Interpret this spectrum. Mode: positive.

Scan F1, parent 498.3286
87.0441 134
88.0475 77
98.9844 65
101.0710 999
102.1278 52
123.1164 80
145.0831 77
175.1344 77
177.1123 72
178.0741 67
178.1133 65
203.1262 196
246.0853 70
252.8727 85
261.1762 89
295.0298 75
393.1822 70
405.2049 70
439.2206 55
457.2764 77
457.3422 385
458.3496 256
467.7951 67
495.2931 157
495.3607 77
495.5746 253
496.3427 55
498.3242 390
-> Small ions: 123.1164 C9H15+, 102.1278 C6H16N+, 101.0710 C4H9N2O+, 87.0441 C4H7O2+. Elutes at 9.8 min.

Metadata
Species: Homo sapiens
Acquired on: maXis
Study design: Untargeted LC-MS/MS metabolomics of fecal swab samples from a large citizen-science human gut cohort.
Clinical group: healthy
Material: feces
Extract: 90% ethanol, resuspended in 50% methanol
Title: AmericanGut3K dataset
Tags: Fecal
Repository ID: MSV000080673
